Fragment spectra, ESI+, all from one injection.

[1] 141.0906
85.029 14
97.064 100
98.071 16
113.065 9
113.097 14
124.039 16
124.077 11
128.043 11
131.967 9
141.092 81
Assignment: Losses from the precursor: CO to 113.097. Tentative composition C8H13O2+. RT = 0.5 min

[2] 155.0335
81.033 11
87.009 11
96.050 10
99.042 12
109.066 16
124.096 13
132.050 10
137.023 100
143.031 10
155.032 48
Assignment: Losses from the precursor: H2O to 137.023, C2H2O3 to 81.033. C7H7O4+; most likely C7H6O4 as [M+H]+. No structure assigned. RT = 0.6 min.
Candidates for C7H6O4 [M+H]+, with the chance of each: 2,4-Dihydroxybenzoic acid, O=C(O)c1ccc(O)cc1O, p=0.13; 2-(4-methyl-5-oxofuran-2-ylidene)acetic acid, CC1=CC(=CC(=O)O)OC1=O, p=0.05; 2,3-Dihydroxybenzoic acid, O=C(O)c1cccc(O)c1O, p=0.04; something else, p=0.78

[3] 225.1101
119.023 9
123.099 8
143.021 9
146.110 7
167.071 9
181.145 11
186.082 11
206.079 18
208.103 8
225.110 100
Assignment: Fragments with one fitting formula: 167.071 C9H11O3+. RT = 0.7 min

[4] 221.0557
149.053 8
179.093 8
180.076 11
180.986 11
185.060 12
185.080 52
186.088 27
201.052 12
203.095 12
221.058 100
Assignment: No confident match or formula. RT = 0.7 min

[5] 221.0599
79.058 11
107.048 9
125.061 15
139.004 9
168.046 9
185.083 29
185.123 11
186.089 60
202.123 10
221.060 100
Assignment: Losses from the precursor: HCl to 185.083. Ion formula C10H10ClN4+; adduct and structure open. This scan alone may not settle the call. RT = 0.7 min

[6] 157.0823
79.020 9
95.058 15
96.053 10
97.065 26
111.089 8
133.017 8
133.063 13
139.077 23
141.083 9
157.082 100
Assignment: No confident match or formula. RT = 0.7 min

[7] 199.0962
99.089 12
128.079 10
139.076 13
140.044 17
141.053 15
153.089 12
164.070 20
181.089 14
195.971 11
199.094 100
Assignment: Losses from the precursor: C2H4O2 to 139.076. RT = 0.7 min

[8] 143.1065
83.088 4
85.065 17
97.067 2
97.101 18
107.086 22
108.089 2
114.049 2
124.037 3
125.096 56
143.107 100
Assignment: Losses from the precursor: H2O to 125.096, 2 H2O to 107.086, CH2O2 to 97.101. C8H15O2+; most likely C8H14O2 as [M+H]+. No structure assigned. RT = 0.8 min
